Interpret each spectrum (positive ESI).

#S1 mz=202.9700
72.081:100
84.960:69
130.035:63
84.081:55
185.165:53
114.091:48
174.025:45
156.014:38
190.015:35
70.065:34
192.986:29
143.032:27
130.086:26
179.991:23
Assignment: No formula scored well. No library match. It comes off at 0.2 min.

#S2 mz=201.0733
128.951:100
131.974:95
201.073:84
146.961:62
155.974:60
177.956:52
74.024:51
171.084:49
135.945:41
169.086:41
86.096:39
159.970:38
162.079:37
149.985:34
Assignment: No formula scored well. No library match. It comes off at 0.5 min.

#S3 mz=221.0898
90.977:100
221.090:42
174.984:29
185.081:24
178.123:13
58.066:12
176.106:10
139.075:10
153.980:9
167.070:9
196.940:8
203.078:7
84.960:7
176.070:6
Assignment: Low-mass fragments fit 58.066 C3H8N+. No formula scored well. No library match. It comes off at 0.6 min.

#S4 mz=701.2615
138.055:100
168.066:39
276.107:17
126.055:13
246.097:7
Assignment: Fragments: 276.107 C11H18NO7+, 168.066 C8H10NO3+, 138.055 C7H8NO2+, 126.055 C6H8NO2+. C27H45N2O19+; most likely C27H44N2O19 as [M+H]+. No structure assigned. Likely class: Organooxygen compounds. (p = 0.83). It comes off at 0.6 min.
Chance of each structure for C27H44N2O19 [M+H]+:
CC(=O)NC1C(OC2C(COC(C)=O)OC(O)C(NC(C)=O)C2OC(C)C(=O)O)OC(CO)C(OC2OC(CO)C(O)C(O)C2O)C1O (in silico), p=13%
not listed, p=87%

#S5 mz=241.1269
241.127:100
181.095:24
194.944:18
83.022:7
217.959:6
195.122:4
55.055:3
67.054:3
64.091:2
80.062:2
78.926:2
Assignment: Neutral losses: CH2O2 to 195.122. Low-mass fragments fit 67.054 C5H7+, 55.055 C4H7+. No formula scored well. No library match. It comes off at 1.0 min.

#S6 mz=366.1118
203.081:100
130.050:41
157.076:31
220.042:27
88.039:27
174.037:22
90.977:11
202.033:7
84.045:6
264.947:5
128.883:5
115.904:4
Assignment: Fragment formulas: 220.042 C11H10NO2S+, 203.081 C11H11N2O2+, 174.037 C10H8NS+, 157.076 C10H9N2+, 130.050 C5H8NO3+, 88.039 C3H6NO2+. Tentative composition C16H20N3O5S+. (p = 0.66). It comes off at 1.3 min.
Chance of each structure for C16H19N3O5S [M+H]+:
CC(=O)NC(CSC(c1c[nH]c2ccccc12)C(N)C(=O)O)C(=O)O (in silico), p=17%
not listed, p=83%

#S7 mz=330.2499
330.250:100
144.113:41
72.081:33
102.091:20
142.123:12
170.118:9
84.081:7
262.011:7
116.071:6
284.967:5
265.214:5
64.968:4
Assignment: Tentative composition C15H32N5O3+. (p = 0.75). It comes off at 1.7 min.

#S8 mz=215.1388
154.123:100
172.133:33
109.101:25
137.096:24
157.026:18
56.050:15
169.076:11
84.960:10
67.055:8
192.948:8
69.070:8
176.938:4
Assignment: Neutral losses: HNCO to 172.133. Assigned ions: 172.133 C9H18NO2+, 154.123 C9H16NO+, 109.101 C8H13+. [M+H]+ of C10H18N2O3, probably Dethiobiotin, CC1NC(=O)NC1CCCCCC(=O)O. (p = 0.76). It comes off at 1.9 min.
Chance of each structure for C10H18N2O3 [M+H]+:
Dethiobiotin, CC1NC(=O)NC1CCCCCC(=O)O, p=76%
not listed, p=24%

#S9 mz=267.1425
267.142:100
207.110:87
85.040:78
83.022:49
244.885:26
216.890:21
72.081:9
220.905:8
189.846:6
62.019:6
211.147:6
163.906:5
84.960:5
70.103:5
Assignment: Low-mass fragments fit 85.040 C3H5N2O+, 72.081 C4H10N+. No formula scored well. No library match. It comes off at 1.9 min.

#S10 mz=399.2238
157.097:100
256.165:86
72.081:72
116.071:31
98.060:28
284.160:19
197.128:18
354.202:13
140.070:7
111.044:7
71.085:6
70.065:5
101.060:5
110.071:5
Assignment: Neutral losses: CH3NO to 354.202. Main product ions: 284.160 C13H22N3O4+, 256.165 C12H22N3O3+, 157.097 C7H13N2O2+, 116.071 C5H10NO2+, 98.060 C5H8NO+, 72.081 C4H10N+. C18H31N4O6+; most likely C18H30N4O6 as [M+H]+. No structure assigned. (p = 0.83). It comes off at 2.0 min.

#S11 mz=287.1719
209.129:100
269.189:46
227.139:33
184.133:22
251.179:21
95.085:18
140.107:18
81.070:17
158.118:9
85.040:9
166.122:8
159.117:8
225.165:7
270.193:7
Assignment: Low-mass fragments fit 140.107 C8H14NO+, 95.085 C7H11+, 81.070 C6H9+. No formula scored well. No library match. It comes off at 2.6 min.

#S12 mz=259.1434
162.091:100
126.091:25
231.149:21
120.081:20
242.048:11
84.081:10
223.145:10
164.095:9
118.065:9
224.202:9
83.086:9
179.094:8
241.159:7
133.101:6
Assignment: Neutral losses: CO to 231.149. Low-mass fragments fit 126.091 C7H12NO+, 120.081 C8H10N+, 84.081 C5H10N+. Often a marker: 120.081 (phenylalanine immonium); isomers are possible. Tentative formulas, best first: C15H19N2O2+, score 0.47. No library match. It comes off at 3.3 min.

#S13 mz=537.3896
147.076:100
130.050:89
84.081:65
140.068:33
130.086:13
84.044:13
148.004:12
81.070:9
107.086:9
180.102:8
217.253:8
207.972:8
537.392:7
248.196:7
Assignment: Main product ions: 147.076 C5H11N2O3+, 130.086 C6H12NO2+, 130.050 C5H8NO3+, 84.081 C5H10N+, 84.044 C4H6NO+, 81.070 C6H9+. Tentative composition C30H53N2O6+. (p = 0.60). It comes off at 3.7 min.

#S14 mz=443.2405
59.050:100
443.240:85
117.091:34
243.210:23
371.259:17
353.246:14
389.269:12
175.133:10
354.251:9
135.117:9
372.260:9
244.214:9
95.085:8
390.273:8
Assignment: Fragment formulas: 243.210 C18H27+, 117.091 C6H13O2+, 59.050 C3H7O+. Tentative composition C24H36NaO6+. (p = 0.55). It comes off at 4.2 min.

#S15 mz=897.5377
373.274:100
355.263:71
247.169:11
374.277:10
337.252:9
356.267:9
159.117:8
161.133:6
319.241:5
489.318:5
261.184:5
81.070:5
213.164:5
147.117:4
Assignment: Low-mass fragments fit 161.133 C12H17+, 159.117 C12H15+. No formula scored well. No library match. It comes off at 4.4 min.

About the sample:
Organism: Mus musculus
Mass spectrometer: Q Exactive
Preparation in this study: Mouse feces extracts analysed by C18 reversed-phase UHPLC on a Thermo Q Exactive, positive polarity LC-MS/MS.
Material: feces
Genotype: wild type
Medium: low-fat diet
Title: SEED - Fpr1
